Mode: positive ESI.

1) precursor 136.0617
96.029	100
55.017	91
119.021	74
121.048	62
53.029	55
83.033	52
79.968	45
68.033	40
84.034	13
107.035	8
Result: Ion formula probably C5H6N5+. Retention time: 1.2 min.

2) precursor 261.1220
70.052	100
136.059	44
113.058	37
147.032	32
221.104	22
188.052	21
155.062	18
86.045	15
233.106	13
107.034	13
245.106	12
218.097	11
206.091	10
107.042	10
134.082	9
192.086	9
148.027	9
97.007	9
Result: C14H17N2O3+; most likely C14H16N2O3 as [M+H]+. No structure assigned. Class: Carboxylic acids and derivatives. A better scan would help confirm this. Retention time: 1.0 min.
Peak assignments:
  134.082 = C5H12NO3+
  113.058 = C6H9O2+

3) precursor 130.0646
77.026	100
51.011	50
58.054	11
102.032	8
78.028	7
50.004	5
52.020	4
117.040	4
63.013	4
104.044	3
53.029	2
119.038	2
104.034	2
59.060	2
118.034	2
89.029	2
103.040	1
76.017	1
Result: Ion formula probably C9H8N+. Retention time: 1.0 min.
Peak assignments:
  102.032 = C7H4N+
Possible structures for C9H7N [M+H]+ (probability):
  Quinoline, c1ccc2ncccc2c1 (23%)
  something else (77%)

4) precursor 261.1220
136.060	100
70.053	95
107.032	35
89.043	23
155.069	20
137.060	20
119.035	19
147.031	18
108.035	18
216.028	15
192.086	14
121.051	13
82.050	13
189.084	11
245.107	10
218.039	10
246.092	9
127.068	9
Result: The ion is C14H17N2O3+. A better scan would help confirm this. Retention time: 1.0 min.

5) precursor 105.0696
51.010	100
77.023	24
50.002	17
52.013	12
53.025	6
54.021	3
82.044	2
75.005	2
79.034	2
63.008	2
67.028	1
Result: Ion formula probably C8H9+. Much of the strong signal is not assigned to this ion. Retention time: 0.8 min.

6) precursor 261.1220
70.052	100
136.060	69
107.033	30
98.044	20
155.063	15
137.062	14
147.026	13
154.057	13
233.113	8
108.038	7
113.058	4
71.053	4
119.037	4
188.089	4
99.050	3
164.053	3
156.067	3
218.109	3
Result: The ion is C14H17N2O3+. A better scan would help confirm this. Much of the strong signal is not assigned to this ion. Retention time: 1.0 min.

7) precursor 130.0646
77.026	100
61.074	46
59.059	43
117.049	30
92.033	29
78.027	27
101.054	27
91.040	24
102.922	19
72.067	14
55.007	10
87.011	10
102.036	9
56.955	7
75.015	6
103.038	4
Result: The ion is C9H8N+. A better scan would help confirm this. Retention time: 1.0 min.

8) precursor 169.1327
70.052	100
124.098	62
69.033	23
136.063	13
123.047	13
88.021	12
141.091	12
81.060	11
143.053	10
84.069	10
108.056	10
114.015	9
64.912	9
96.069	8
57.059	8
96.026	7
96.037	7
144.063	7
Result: Ion formula probably C9H17N2O+. Retention time: 1.0 min.
Peak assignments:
  69.033 = C4H5O+

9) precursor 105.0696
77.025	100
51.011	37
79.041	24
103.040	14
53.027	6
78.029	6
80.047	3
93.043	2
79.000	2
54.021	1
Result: Ion formula probably C8H9+. A better scan would help confirm this. Much of the strong signal is not assigned to this ion. Retention time: 0.8 min.

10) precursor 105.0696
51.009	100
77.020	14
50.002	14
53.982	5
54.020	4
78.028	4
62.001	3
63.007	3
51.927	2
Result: Ion formula probably C8H9+. A better scan would help confirm this. Much of the strong signal is not assigned to this ion. Retention time: 0.8 min.

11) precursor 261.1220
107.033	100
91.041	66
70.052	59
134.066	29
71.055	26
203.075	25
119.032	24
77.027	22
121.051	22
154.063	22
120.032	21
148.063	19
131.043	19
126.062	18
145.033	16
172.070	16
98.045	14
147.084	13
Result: The ion is C14H17N2O3+. A better scan would help confirm this. Much of the strong signal is not assigned to this ion. Retention time: 1.0 min.

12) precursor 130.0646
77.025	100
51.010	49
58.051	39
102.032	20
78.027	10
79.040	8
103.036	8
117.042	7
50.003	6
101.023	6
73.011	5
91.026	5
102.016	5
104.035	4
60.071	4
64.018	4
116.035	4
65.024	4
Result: Ion formula probably C9H8N+. Retention time: 0.9 min.
Peak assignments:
  64.018 = C4H2N+
  50.003 = C3N+
Possible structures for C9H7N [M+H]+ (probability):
  Quinoline, c1ccc2ncccc2c1 (22%)
  something else (78%)

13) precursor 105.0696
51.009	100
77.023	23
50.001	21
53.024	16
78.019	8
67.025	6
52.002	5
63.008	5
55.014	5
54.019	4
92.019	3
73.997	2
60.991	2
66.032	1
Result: Ion formula probably C8H9+. Much of the strong signal is not assigned to this ion. Retention time: 0.8 min.

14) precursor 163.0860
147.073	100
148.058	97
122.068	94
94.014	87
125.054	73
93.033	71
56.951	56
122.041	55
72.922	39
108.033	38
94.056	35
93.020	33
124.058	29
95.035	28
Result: Ion formula probably C9H11N2O+. This ion alone may not settle the call. Retention time: 0.7 min.

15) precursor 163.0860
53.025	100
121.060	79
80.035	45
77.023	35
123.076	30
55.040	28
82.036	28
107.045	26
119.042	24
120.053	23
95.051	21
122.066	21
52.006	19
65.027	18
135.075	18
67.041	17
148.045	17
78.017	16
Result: Ion formula probably C9H11N2O+. This ion alone may not settle the call. Much of the strong signal is not assigned to this ion. Retention time: 0.9 min.

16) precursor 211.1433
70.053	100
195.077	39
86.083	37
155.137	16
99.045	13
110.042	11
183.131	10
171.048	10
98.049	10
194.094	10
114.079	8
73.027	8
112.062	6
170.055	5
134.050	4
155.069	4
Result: C11H19N2O2+; most likely C11H18N2O2 as [M+H]+. No structure assigned. A better scan would help confirm this. Retention time: 1.1 min.
Peak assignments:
  99.045 = C5H7O2+
  73.027 = C3H5O2+

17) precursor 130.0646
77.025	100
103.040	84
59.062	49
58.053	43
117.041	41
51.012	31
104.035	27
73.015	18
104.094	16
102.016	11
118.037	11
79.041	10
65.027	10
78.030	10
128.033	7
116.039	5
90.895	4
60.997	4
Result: The ion is C9H8N+. A better scan would help confirm this. Retention time: 1.0 min.

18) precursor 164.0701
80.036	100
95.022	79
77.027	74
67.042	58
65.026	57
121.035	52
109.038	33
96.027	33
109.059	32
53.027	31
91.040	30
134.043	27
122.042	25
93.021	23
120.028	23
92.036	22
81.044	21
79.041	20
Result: Ion formula probably C9H10NO2+. A better scan would help confirm this. Much of the strong signal is not assigned to this ion. Retention time: 1.1 min.

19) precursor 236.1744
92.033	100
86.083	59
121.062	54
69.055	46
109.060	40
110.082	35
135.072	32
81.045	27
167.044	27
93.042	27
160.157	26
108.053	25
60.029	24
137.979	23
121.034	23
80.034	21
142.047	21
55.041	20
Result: Low-mass fragments fit 160.157 C6H18N5+, 81.045 C4H5N2+. Formula: undetermined. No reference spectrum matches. Retention time: 1.0 min.

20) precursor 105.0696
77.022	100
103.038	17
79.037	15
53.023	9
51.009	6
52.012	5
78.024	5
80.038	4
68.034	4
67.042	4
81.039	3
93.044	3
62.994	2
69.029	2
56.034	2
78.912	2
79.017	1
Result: Ion formula probably C8H9+. A better scan would help confirm this. Much of the strong signal is not assigned to this ion. Retention time: 0.8 min.

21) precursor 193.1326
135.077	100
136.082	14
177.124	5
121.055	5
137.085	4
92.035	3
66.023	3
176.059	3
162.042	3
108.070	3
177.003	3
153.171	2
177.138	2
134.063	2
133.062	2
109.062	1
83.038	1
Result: Ion formula probably C11H17N2O+. Much of the strong signal is not assigned to this ion. Retention time: 0.7 min.

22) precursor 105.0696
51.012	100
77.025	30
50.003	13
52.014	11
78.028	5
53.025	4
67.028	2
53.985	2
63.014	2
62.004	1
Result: Ion formula probably C8H9+. Much of the strong signal is not assigned to this ion. Retention time: 0.8 min.

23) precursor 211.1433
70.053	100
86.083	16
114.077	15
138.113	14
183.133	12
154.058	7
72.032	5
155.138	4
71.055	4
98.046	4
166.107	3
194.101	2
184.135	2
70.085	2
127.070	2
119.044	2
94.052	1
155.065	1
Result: C11H19N2O2+; most likely C11H18N2O2 as [M+H]+. No structure assigned. Retention time: 1.2 min.

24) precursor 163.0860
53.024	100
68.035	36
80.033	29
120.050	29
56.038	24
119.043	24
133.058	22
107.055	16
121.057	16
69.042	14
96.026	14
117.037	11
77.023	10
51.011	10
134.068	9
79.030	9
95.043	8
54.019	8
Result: Ion formula probably C9H11N2O+. This ion alone may not settle the call. Much of the strong signal is not assigned to this ion. Retention time: 0.9 min.

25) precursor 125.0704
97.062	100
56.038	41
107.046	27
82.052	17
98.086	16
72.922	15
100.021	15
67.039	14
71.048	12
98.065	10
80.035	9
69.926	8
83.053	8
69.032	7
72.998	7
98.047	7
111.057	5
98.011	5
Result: C6H9N2O+; most likely C6H8N2O as [M+H]+. No structure assigned. Retention time: 0.7 min.

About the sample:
Organism: Antarctic bacteria
Acquired on: Agilent QTOF
Sample metadata: treatment: sodium nitroprusside (SNP)
Study: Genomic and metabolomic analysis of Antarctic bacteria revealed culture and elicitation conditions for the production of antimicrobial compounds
Keywords: Metabolome, Antarctic, Bacteria
MassIVE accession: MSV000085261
